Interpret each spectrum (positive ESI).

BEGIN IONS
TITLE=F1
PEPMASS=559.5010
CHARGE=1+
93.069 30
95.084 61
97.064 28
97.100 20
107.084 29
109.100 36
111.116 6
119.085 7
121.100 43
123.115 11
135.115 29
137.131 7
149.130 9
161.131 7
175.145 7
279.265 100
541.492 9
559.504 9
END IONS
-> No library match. No confident formula. Low-mass fragments fit 119.085 C9H11+, 111.116 C8H15+, 97.100 C7H13+. tR 56.1 min.

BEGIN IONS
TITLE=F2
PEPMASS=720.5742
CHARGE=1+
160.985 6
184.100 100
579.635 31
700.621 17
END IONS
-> A weak lead: PC O-32:1, C40H80NO7P, [M+H]+. The selected precursor is its M+2 isotope peak. tR 56.3 min.

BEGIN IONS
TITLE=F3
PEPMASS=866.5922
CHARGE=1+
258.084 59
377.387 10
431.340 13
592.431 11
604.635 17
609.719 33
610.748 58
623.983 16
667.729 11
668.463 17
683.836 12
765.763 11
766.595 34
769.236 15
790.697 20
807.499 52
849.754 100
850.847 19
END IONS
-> Peaks explained: 668.463 C37H67NO7P+, 592.431 C31H63NO7P+. Ion formula probably C48H85NO10P+. Some main peaks are unassigned, so the spectrum may be mixed. tR 50.3 min.

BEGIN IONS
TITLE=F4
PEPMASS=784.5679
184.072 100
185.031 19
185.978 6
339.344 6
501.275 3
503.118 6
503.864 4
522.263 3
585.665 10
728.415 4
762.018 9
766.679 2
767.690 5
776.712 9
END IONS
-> Ion formula probably C44H81NO8P+. The selected precursor is its M+2 isotope peak. tR 52.6 min.

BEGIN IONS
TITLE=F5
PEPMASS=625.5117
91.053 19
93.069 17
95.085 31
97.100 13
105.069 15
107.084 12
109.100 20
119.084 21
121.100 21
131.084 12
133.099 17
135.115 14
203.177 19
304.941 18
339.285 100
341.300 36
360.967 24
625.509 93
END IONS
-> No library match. No confident formula. tR 48.7 min.

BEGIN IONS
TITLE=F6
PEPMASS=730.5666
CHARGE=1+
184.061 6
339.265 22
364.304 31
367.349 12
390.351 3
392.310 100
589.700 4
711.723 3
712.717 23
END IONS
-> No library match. Tentative formulas, best first: C41H82NO5P2+ 0.26. tR 64.0 min.

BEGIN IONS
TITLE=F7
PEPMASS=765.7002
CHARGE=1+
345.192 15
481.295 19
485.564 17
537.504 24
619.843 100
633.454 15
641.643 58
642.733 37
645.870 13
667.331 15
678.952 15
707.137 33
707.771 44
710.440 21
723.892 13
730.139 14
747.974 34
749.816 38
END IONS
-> Ion formula probably C48H93O6+. Another ion of the same compound would help confirm this. tR 69.4 min.

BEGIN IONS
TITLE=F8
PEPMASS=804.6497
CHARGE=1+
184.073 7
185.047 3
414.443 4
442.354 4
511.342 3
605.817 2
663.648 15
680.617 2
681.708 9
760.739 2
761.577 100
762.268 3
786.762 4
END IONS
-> The ion is C45H91NO8P+. A better scan would help confirm this. Some main peaks are unassigned, so the spectrum may be mixed. tR 62.8 min.

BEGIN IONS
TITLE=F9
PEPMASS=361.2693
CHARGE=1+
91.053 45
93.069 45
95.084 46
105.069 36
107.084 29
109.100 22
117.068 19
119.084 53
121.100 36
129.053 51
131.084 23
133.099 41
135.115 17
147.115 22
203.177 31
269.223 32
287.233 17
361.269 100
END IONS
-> Ion formula probably C21H38NaO3+. Another ion of the same compound would help confirm this. tR 61.6 min.

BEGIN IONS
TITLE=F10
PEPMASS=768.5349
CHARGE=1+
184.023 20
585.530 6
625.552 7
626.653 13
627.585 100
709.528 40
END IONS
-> Ion formula probably C43H77NO8P+. The selected precursor is its M+2 isotope peak. tR 54.5 min.

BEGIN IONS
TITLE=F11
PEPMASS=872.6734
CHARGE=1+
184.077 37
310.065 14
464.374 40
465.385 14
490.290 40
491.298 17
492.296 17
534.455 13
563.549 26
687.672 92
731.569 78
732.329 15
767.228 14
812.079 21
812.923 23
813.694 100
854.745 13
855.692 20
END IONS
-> Assigned ions: 534.455 C33H60NO4+, 490.290 C24H45NO7P+, 464.374 C28H50NO4+, 184.077 C12H10NO+. Ion formula probably C49H95NO9P+. tR 60.3 min.

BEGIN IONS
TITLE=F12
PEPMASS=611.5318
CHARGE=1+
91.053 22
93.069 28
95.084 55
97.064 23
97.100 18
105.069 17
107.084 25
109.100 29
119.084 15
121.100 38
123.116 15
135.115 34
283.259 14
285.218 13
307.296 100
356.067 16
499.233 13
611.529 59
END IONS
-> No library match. No confident formula. tR 58.5 min.

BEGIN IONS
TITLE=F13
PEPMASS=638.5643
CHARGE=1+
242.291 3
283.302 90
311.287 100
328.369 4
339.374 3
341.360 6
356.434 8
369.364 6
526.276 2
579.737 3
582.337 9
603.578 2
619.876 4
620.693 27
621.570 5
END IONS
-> Ion formula probably C39H77NO3P+. tR 62.6 min.

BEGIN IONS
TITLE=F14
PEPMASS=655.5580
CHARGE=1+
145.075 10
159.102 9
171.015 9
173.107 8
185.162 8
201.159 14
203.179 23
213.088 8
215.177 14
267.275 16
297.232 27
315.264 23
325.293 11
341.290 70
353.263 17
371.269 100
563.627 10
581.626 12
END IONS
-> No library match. No confident formula. Low-mass fragments fit 173.107 C11H13N2+, 159.102 C8H15O3+, 145.075 C9H9N2+. tR 52.7 min.

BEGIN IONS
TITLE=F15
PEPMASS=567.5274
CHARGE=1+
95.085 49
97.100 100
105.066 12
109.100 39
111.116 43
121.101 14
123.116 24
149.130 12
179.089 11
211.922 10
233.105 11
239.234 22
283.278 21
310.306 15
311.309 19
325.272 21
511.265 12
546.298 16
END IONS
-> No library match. No confident formula. Low-mass fragments fit 121.101 C9H13+, 105.066 C3H9N2O2+. tR 62.7 min.

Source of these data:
Organism or sample type: Homo sapiens
Instrument: LTQ Orbitrap Velos
Study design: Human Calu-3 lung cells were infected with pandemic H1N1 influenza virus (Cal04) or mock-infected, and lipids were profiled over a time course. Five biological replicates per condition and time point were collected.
Time: 48 h
Treatment: mock infection
Material: cultured lung cells, lipid extract
Extract: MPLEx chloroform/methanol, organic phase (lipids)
Strain: Calu-3
Method: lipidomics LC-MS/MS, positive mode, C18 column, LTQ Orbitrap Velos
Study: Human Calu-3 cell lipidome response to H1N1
